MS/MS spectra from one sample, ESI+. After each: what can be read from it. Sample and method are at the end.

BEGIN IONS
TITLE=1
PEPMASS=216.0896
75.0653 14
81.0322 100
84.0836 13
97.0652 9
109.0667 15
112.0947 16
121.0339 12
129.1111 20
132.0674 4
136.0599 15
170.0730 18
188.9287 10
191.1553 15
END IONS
Likely kinetin, c1coc(CNc2[nH]cnc3ncnc2-3)c1 (C10H9N5O, [M+H]+). Much of the strong signal is not assigned to this ion. Retention time: 137 s.

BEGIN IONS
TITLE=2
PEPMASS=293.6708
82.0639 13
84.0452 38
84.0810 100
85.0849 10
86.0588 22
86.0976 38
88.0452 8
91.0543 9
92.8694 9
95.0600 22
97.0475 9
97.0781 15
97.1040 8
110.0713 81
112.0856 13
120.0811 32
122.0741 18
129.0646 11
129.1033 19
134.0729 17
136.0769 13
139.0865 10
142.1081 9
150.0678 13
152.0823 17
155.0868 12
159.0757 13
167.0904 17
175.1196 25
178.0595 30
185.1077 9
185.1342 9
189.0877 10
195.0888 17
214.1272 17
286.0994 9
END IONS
Fragments with one fitting formula: 86.0976 C5H12N+, 86.0588 C4H8NO+, 84.0810 C5H10N+, 84.0452 C4H6NO+. Possible markers: 86.0976 (leucine or isoleucine immonium), 84.0810 (lysine or pipecolate immonium), 84.0452 (glutamate or glutamine fragment). No formula scored well. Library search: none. Retention time: 137 s.

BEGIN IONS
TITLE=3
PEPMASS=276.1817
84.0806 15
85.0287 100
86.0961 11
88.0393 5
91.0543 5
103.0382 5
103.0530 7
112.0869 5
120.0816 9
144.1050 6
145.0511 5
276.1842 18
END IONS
A weak lead: CAR 6:0;O, C13H25NO5, [M+H]+. Confidence 0.58. Retention time: 139 s.
Peak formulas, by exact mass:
84.0806 = C5H10N+
85.0287 = C4H5O2+
86.0961 = C5H12N+
88.0393 = C3H6NO2+
91.0543 = C7H7+
103.0382 = C4H7O3+
103.0530 = C8H7+
120.0816 = C8H10N+
145.0511 = C6H9O4+

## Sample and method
Species: Mus musculus
MS platform: maXis
Study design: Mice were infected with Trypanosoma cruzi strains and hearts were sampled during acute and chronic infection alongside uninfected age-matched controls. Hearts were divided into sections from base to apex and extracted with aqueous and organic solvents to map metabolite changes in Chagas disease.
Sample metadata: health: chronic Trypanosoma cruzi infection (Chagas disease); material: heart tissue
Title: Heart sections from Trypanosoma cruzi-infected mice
